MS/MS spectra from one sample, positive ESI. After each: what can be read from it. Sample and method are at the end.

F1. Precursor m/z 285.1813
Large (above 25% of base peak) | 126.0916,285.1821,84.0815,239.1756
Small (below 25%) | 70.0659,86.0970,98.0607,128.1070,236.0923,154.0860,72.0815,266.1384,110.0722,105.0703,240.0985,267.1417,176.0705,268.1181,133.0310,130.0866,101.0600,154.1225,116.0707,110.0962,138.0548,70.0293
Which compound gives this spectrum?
Likely formula C14H24N2O4 ([M+H]+, ion C14H25N2O4+). Likely class: Carboxylic acids and derivatives. Eluted at 0.8 min.
Peaks:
285.1821 = precursor
239.1756 = C13H23N2O2+ (CH2O2 lost)
154.1225 = C9H16NO+
154.0860 = C8H12NO2+
138.0548 = C7H8NO2+
130.0866 = C6H12NO2+
128.1070 = C7H14NO+
126.0916 = C7H12NO+
116.0707 = C5H10NO2+
110.0962 = C7H12N+
105.0703 = C8H9+
101.0600 = C5H9O2+
98.0607 = C5H8NO+
86.0970 = C5H12N+
84.0815 = C5H10N+
72.0815 = C4H10N+
70.0659 = C4H8N+
70.0293 = C3H4NO+
Possible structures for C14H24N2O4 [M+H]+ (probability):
CCC(C)C(NC(=O)C1CCCN(C(C)=O)C1)C(=O)O 0.14
something else 0.86

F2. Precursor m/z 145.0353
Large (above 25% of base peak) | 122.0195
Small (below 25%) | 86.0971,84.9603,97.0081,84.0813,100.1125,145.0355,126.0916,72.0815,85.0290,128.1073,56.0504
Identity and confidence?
Unknown. Eluted at 0.7 min.

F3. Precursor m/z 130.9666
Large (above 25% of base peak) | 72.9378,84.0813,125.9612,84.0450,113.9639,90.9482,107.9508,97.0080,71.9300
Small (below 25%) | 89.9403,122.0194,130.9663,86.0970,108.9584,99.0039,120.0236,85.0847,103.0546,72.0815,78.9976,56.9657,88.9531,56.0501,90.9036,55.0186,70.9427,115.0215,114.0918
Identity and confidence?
Likely inorganic or metal-containing ion. Eluted at 0.7 min.

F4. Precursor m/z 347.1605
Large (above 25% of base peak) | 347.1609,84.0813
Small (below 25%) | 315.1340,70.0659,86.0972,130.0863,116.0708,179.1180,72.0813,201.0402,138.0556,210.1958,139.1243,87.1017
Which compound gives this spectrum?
Low-mass fragments fit 138.0556 C7H8NO2+, 130.0863 C6H12NO2+, 116.0708 C5H10NO2+, 86.0972 C5H12N+, 84.0813 C5H10N+, 72.0813 C4H10N+. Eluted at 0.7 min.

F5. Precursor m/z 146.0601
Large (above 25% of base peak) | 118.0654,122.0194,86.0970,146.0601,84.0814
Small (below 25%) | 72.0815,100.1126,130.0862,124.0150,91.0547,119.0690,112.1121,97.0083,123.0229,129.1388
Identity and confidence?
The ion is C9H8NO+. A better scan would help confirm this. Some main peaks are unassigned, so the spectrum may be mixed. Eluted at 0.8 min.

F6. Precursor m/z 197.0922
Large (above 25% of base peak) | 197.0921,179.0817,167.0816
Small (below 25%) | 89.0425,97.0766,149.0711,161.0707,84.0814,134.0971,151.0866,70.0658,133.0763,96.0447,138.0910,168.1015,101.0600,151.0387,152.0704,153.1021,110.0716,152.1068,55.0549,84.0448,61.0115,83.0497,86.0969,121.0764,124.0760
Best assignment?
Ion formula probably C9H13N2O3+. Eluted at 0.7 min.
Peaks:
197.0921 = precursor
179.0817 = C9H11N2O2+ (H2O lost)
167.0816 = C8H11N2O2+ (CH2O lost)
161.0707 = C9H9N2O+ (2 H2O lost)
153.1021 = C8H13N2O+ (CO2 lost)
152.0704 = C8H10NO2+ (CH3NO lost)
151.0866 = C8H11N2O+ (CH2O2 lost)
151.0387 = C8H7O3+ (CH6N2 lost)
149.0711 = C8H9N2O+ (CH4O2 lost)
138.0910 = C8H12NO+ (CHNO2 lost)
133.0763 = C8H9N2+ (CH2O2 + H2O lost)
124.0760 = C7H10NO+ (C2H3NO2 lost)
121.0764 = C7H9N2+ (C2H4O3 lost)
101.0600 = C5H9O2+ (C4H4N2O lost)
97.0766 = C5H9N2+
96.0447 = C5H6NO+
84.0814 = C5H10N+
84.0448 = C4H6NO+
83.0497 = C5H7O+
70.0658 = C4H8N+
55.0549 = C4H7+

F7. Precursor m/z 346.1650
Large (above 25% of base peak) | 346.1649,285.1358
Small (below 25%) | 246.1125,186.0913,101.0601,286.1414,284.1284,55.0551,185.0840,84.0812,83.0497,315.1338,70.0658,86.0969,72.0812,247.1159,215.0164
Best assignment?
Ranked ion formulas (unconfirmed): C19H24NO5+ (score 0.69, explains 72%). Under C19H24NO5+: assigned ions: 284.1284 C17H18NO3+, 246.1125 C14H16NO3+, 186.0913 C12H12NO+, 101.0601 C5H9O2+, 86.0969 C5H12N+, 84.0812 C5H10N+, 83.0497 C5H7O+, 70.0658 C4H8N+, 55.0551 C4H7+. Eluted at 0.8 min.

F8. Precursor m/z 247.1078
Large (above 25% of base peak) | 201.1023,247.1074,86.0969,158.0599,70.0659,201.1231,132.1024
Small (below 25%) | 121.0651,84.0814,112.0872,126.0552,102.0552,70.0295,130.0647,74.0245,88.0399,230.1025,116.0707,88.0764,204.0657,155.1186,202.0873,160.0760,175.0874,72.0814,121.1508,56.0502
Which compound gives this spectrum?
Ion formula probably C13H15N2O3+. Eluted at 0.8 min.
Peaks:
247.1074 = precursor
204.0657 = C11H10NO3+ (C2H5N lost)
202.0873 = C12H12NO2+ (CH3NO lost)
201.1023 = C12H13N2O+ (CH2O2 lost)
175.0874 = C10H11N2O+ (C3H4O2 lost)
160.0760 = C10H10NO+ (C3H5NO2 lost)
158.0599 = C10H8NO+ (C3H7NO2 lost)
130.0647 = C9H8N+
126.0552 = C6H8NO2+
121.0651 = C8H9O+
116.0707 = C5H10NO2+
102.0552 = C4H8NO2+
88.0764 = C4H10NO+
88.0399 = C3H6NO2+
84.0814 = C5H10N+
74.0245 = C2H4NO2+
72.0814 = C4H10N+
70.0659 = C4H8N+
70.0295 = C3H4NO+
56.0502 = C3H6N+

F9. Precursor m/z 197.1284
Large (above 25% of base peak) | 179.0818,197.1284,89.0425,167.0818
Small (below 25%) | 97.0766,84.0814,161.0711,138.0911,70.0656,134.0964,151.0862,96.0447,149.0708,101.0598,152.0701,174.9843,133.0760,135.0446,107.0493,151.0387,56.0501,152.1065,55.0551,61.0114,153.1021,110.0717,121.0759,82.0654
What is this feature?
Ion formula probably C10H17N2O2+. Eluted at 0.7 min.
Peaks:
197.1284 = precursor
167.0818 = C8H11N2O2+ (C2H6 lost)
153.1021 = C8H13N2O+ (C2H4O lost)
152.1065 = C9H14NO+ (CH3NO lost)
152.0701 = C8H10NO2+ (C2H7N lost)
151.0862 = C8H11N2O+ (C2H6O lost)
149.0708 = C8H9N2O+ (C2H8O lost)
138.0911 = C8H12NO+ (C2H5NO lost)
134.0964 = C9H12N+ (CH5NO2 lost)
133.0760 = C8H9N2+ (C2H8O2 lost)
121.0759 = C7H9N2+ (C3H8O2 lost)
107.0493 = C7H7O+ (C3H10N2O lost)
101.0598 = C5H9O2+ (C5H8N2 lost)
97.0766 = C5H9N2+
96.0447 = C5H6NO+
84.0814 = C5H10N+
82.0654 = C5H8N+
70.0656 = C4H8N+
56.0501 = C3H6N+
55.0551 = C4H7+

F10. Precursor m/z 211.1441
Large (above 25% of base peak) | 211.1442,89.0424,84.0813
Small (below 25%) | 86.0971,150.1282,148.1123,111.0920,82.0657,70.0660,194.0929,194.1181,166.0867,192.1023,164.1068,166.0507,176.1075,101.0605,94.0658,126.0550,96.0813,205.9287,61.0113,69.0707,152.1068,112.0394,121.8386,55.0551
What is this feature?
The ion is C11H19N2O2+. Eluted at 0.8 min.
Peaks:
211.1442 = precursor
194.1181 = C11H16NO2+ (NH3 lost)
176.1075 = C11H14NO+ (H2O + NH3 lost)
166.0867 = C9H12NO2+ (C2H7N lost)
164.1068 = C10H14NO+ (CH5NO lost)
152.1068 = C9H14NO+ (C2H5NO lost)
150.1282 = C10H16N+ (CH3NO2 lost)
148.1123 = C10H14N+ (CH5NO2 lost)
126.0550 = C6H8NO2+ (C5H11N lost)
112.0394 = C5H6NO2+ (C6H13N lost)
111.0920 = C6H11N2+
101.0605 = C5H9O2+
96.0813 = C6H10N+
94.0658 = C6H8N+
86.0971 = C5H12N+
84.0813 = C5H10N+
82.0657 = C5H8N+
70.0660 = C4H8N+
69.0707 = C5H9+
55.0551 = C4H7+

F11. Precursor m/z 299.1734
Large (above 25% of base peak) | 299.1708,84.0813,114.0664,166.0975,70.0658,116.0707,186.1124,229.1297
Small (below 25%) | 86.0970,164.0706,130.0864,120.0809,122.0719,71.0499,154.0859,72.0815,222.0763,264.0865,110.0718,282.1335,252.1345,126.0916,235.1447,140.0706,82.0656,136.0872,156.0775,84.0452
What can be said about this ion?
Ion formula probably C13H23N4O4+. Eluted at 0.7 min.
Peaks:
299.1708 = precursor
252.1345 = C12H18N3O3+ (CH5NO lost)
229.1297 = C9H17N4O3+ (C4H6O lost)
186.1124 = C9H16NO3+
166.0975 = C8H12N3O+
164.0706 = C9H10NO2+
156.0775 = C6H10N3O2+
154.0859 = C8H12NO2+
140.0706 = C7H10NO2+
136.0872 = C7H10N3+
130.0864 = C6H12NO2+
126.0916 = C7H12NO+
122.0719 = C6H8N3+
120.0809 = C8H10N+
116.0707 = C5H10NO2+
114.0664 = C4H8N3O+
110.0718 = C5H8N3+
86.0970 = C5H12N+
84.0813 = C5H10N+
84.0452 = C4H6NO+
82.0656 = C5H8N+
72.0815 = C4H10N+
71.0499 = C4H7O+
70.0658 = C4H8N+

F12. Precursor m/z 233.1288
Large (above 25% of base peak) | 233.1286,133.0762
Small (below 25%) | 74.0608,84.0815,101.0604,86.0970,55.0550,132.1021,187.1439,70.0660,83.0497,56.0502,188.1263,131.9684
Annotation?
Ion formula probably C13H17N2O2+. A better scan would help confirm this. Eluted at 0.7 min.
Peaks:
233.1286 = precursor
133.0762 = C8H9N2+
101.0604 = C5H9O2+
86.0970 = C5H12N+
84.0815 = C5H10N+
83.0497 = C5H7O+
74.0608 = C3H8NO+
70.0660 = C4H8N+
56.0502 = C3H6N+
55.0550 = C4H7+

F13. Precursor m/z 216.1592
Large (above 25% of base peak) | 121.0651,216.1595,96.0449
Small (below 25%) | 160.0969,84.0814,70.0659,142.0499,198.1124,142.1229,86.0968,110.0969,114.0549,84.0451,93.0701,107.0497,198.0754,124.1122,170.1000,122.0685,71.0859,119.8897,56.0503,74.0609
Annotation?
Likely formula C11H21NO3 ([M+H]+, ion C11H22NO3+). Eluted at 0.8 min.
Peaks:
216.1595 = precursor
160.0969 = C7H14NO3+ (C4H8 lost)
142.1229 = C8H16NO+ (C3H6O2 lost)
124.1122 = C8H14N+ (C3H8O3 lost)
121.0651 = C8H9O+ (C3H13NO2 lost)
114.0549 = C5H8NO2+
110.0969 = C7H12N+
107.0497 = C7H7O+
96.0449 = C5H6NO+
93.0701 = C7H9+
86.0968 = C5H12N+
84.0814 = C5H10N+
84.0451 = C4H6NO+
71.0859 = C5H11+
70.0659 = C4H8N+
56.0503 = C3H6N+
Possible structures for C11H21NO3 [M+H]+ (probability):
CC(=O)CC(C)NC(CC(C)C)C(=O)O 0.07
CCC=CCCCNC(C(=O)O)C(C)O 0.05
CCC(C)C(NC(C)CC(C)=O)C(=O)O 0.03
something else 0.85

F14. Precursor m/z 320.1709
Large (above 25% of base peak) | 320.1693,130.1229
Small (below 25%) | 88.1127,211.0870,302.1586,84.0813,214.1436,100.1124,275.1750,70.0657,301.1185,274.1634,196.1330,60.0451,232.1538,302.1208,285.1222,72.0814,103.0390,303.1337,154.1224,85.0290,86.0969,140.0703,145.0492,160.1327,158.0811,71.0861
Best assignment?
Low-mass fragments fit 130.1229 C7H16NO+, 103.0390 C4H7O3+, 100.1124 C6H14N+, 88.1127 C5H14N+, 86.0969 C5H12N+, 85.0290 C4H5O2+, 84.0813 C5H10N+, 72.0814 C4H10N+, 71.0861 C5H11+, 70.0657 C4H8N+, 60.0451 C2H6NO+. Eluted at 0.8 min.

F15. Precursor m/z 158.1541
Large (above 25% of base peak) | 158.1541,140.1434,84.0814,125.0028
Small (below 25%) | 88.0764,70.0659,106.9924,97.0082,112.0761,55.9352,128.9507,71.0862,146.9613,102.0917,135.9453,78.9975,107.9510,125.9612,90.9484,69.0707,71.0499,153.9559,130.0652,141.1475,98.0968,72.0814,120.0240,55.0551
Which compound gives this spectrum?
Ion formula probably C9H20NO+. Eluted at 0.8 min.
Peaks:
158.1541 = precursor
140.1434 = C9H18N+ (H2O lost)
102.0917 = C5H12NO+ (C4H8 lost)
88.0764 = C4H10NO+ (C5H10 lost)
84.0814 = C5H10N+ (C4H10O lost)
71.0862 = C5H11+ (C4H9NO lost)
71.0499 = C4H7O+ (C5H13N lost)
70.0659 = C4H8N+ (C5H12O lost)
69.0707 = C5H9+ (C4H11NO lost)

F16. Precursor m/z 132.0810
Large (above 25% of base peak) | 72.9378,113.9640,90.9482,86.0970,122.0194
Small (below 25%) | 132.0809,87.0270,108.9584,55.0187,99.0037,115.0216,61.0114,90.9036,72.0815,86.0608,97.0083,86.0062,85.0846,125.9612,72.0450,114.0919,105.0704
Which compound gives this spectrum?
Ion formula probably C9H10N+. Some main peaks are unassigned, so the spectrum may be mixed. Eluted at 0.7 min.

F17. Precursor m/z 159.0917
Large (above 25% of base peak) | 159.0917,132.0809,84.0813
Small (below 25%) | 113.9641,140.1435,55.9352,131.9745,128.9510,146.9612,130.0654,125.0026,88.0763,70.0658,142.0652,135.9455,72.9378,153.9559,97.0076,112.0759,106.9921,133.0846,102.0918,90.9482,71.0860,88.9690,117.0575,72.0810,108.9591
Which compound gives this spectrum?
Ion formula probably C10H11N2+. Eluted at 0.8 min.

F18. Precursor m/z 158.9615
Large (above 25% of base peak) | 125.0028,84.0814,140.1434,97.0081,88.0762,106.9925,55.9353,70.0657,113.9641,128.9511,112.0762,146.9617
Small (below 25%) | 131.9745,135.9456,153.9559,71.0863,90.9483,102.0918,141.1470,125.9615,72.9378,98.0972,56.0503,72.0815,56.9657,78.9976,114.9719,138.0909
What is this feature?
Likely iron adduct ion: FeC3H5NO3+. A better scan would help confirm this. Eluted at 0.7 min.

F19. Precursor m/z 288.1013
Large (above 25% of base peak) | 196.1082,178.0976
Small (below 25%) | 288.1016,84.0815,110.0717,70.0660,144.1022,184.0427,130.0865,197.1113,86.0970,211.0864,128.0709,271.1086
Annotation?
Low-mass fragments fit 144.1022 C7H14NO2+, 130.0865 C6H12NO2+, 110.0717 C5H8N3+, 84.0815 C5H10N+. Ranked ion formulas (unconfirmed): C11H18N3O4S+ (score 0.18, explains 79%). Eluted at 0.7 min.

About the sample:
Organism: Rattus norvegicus
MS platform: Q Exactive
Run details: treatment: prebiotic diet (GOS and polydextrose); extract: methanol-water methanol-water (1:1); strain: Sprague Dawley; time: time point 1; material: feces; method: C18 reverse phase, positive mode, Q Exactive; latitude and longitude as deposited: 42.06 N, 87.67 W
Project: ONR Primary - Stool and Plasma
MassIVE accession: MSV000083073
